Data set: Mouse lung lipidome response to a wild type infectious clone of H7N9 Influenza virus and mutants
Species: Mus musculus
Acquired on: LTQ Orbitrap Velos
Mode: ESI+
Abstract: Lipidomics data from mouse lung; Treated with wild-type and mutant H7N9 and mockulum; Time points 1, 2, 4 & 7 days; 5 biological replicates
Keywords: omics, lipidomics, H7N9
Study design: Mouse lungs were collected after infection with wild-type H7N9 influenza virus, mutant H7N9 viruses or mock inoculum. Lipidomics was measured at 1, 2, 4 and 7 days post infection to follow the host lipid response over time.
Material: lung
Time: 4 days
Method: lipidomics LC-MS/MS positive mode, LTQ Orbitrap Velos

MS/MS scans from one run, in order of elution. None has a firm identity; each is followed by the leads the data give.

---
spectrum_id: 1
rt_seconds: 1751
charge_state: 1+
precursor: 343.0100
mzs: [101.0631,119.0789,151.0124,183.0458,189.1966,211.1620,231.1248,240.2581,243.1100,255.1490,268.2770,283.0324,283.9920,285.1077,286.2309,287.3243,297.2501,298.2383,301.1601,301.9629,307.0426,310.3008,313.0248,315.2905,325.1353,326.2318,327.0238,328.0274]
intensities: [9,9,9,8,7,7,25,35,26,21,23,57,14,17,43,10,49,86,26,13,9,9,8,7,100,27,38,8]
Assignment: Reads as inorganic or metal-containing ion. A better scan would help confirm this.

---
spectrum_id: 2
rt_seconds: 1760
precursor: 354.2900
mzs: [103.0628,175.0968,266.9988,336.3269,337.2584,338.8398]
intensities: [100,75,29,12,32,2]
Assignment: Reads as siloxane background ion. A better scan would help confirm this.

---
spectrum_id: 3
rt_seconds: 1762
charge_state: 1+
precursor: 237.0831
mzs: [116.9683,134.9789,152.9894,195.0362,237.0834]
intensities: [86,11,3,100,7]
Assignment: Probably not a sample metabolite as such: calcium adduct ion, CaC8H21O3S+.

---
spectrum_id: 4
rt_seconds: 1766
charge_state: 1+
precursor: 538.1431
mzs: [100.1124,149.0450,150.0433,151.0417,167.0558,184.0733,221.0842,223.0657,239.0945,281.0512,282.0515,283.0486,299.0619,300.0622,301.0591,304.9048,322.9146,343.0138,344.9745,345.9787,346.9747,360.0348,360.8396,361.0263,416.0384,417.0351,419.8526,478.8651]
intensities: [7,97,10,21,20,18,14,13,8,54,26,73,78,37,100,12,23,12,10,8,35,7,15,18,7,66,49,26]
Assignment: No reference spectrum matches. No confident formula. Fragments with one fitting formula: 100.1124 C6H14N+.

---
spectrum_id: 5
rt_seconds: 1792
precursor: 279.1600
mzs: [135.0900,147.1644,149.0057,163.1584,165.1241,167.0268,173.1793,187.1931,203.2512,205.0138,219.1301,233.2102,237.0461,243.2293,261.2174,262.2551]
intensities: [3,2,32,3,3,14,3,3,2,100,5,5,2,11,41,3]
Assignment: Ion formula probably C16H23O4+. A better scan would help confirm this. Much of the strong signal is not assigned to this ion.

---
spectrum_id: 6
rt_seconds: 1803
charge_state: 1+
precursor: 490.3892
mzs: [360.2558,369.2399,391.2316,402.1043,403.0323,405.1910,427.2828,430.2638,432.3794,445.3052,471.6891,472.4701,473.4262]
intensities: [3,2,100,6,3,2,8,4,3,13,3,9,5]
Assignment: Ion formula probably C30H52NO4+. Much of the strong signal is not assigned to this ion.

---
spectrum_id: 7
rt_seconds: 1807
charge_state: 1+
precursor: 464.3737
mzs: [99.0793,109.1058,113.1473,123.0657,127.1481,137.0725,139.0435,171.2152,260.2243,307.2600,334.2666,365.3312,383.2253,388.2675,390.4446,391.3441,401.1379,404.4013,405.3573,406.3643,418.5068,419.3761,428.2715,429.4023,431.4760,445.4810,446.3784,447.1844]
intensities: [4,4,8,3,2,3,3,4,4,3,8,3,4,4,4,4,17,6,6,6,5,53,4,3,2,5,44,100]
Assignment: Ion formula probably C28H50NO4+. A better scan would help confirm this. Much of the strong signal is not assigned to this ion.

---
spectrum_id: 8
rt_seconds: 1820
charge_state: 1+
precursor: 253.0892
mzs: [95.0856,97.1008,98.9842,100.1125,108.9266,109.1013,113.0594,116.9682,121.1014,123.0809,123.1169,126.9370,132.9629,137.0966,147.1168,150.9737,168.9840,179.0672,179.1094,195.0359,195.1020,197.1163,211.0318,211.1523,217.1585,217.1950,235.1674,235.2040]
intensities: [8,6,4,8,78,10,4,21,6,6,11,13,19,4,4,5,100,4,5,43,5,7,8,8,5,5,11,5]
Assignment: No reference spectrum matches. No confident formula. Fragments with one fitting formula: 123.1169 C9H15+, 121.1014 C9H13+, 109.1013 C8H13+, 97.1008 C7H13+, 95.0856 C7H11+.

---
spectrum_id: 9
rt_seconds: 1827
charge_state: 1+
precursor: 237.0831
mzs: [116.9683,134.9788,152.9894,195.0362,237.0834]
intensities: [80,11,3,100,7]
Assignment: Probably not a sample metabolite as such: calcium adduct ion, CaC8H21O3S+.

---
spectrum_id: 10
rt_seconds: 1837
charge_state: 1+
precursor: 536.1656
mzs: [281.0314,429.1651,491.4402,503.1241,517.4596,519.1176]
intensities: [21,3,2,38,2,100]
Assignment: Reads as siloxane background ion. A better scan would help confirm this.

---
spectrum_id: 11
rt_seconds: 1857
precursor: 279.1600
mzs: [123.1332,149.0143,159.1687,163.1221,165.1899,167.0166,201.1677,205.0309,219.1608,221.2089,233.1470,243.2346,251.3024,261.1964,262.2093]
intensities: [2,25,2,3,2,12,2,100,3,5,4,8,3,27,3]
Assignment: Ion formula C16H23O4+; adduct and structure open. A better scan would help confirm this. Much of the strong signal is not assigned to this ion.

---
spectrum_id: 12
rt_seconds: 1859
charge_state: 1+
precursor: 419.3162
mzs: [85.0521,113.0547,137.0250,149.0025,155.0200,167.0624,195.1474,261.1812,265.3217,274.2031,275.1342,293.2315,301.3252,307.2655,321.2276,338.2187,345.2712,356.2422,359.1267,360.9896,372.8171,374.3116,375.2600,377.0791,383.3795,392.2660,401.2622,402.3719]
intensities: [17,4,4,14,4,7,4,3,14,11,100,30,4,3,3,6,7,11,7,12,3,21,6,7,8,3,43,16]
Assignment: Ion formula probably C26H43O4+. A better scan would help confirm this. Much of the strong signal is not assigned to this ion.

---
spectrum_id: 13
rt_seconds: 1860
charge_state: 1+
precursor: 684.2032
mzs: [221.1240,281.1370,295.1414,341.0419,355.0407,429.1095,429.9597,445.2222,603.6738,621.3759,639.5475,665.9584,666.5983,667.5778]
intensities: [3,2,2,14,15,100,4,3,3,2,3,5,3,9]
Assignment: Reads as siloxane background ion. A better scan would help confirm this.

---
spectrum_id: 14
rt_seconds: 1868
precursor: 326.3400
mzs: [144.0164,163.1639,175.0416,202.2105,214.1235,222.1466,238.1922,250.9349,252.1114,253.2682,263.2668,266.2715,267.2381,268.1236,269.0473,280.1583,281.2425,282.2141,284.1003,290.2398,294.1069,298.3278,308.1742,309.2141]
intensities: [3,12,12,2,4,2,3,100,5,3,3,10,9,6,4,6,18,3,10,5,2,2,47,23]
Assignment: Ion formula probably C21H44NO+. A better scan would help confirm this. Much of the strong signal is not assigned to this ion.

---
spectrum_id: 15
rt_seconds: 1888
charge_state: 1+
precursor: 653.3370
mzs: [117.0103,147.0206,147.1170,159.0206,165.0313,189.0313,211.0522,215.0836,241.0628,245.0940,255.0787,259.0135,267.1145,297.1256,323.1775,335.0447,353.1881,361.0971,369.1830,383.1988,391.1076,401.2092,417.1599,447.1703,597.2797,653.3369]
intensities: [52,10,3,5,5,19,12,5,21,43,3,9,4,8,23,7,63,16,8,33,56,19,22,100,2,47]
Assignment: Ion formula probably C34H55O8P2+.

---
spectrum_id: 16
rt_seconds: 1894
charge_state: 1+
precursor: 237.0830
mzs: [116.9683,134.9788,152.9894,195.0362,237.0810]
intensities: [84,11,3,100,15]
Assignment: Probably not a sample metabolite as such: calcium adduct ion, CaC8H21O3S+.

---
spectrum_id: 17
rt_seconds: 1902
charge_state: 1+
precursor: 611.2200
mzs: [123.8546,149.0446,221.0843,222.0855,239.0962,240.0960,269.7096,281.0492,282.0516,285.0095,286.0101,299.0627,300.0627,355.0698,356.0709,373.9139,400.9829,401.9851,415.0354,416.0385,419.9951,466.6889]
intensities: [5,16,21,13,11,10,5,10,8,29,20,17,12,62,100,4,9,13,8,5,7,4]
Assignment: Reads as siloxane background ion.

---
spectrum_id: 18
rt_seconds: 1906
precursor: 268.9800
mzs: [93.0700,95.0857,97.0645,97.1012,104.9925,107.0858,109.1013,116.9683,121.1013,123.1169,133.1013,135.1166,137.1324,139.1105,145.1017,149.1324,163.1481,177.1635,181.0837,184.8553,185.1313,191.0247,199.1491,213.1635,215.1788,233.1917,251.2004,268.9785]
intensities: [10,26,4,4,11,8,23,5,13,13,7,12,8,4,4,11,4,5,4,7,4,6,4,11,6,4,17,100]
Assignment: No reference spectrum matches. No confident formula.

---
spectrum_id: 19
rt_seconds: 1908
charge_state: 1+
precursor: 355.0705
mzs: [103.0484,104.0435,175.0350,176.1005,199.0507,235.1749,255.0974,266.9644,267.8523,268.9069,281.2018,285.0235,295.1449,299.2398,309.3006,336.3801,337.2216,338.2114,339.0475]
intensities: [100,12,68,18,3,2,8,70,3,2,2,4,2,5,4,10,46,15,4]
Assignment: Reads as siloxane background ion. A better scan would help confirm this.
